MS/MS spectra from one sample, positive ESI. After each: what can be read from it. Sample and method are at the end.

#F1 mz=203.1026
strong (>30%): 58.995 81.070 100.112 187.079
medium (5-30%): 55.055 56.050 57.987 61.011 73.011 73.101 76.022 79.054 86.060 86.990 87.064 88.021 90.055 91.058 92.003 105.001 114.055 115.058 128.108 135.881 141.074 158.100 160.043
Small ions: 114.055 C5H8NO2+, 100.112 C6H14N+, 90.055 C3H8NO2+, 86.060 C4H8NO+, 81.070 C6H9+, 79.054 C6H7+, 73.101 C5H13+, 56.050 C3H6N+, 55.055 C4H7+. Formula: undetermined. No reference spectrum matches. RT 1.9 min. CE 53.

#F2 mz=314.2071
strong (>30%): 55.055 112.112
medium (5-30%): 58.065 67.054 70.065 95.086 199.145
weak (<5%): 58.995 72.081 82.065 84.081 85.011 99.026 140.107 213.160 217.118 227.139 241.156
Tentative formulas, best first: C15H28N3O4+ (score 0.64, explains 92%). The first would be C15H27N3O4 as [M+H]+. Assuming C15H28N3O4+: assigned ions: 227.139 C11H19N2O3+, 213.160 C11H21N2O2+, 199.145 C10H19N2O2+, 140.107 C8H14NO+, 112.112 C7H14N+, 95.086 C7H11+, 84.081 C5H10N+, 72.081 C4H10N+, 70.065 C4H8N+, 67.054 C5H7+, 58.065 C3H8N+, 55.055 C4H7+. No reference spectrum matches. RT 1.9 min. CE 53.

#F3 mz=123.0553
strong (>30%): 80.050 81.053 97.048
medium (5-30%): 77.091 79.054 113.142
Ion formula C6H7N2O+; adduct and structure open. Some main peaks are unassigned, so the spectrum may be mixed. RT 2.0 min. CE 53.

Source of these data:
Species: Mus musculus
Mass spectrometer: Thermo Q Exactive Orbitrap
Material: duodenum intestinal content
Treatment: vehicle (saline)
Time: 4 h after injection
Sample metadata: sample source: Intestinal content; chromatography: HILIC; Merck SeQuant ZIC-HILIC (150 x 2.1 mm, 5 µm)
Dataset: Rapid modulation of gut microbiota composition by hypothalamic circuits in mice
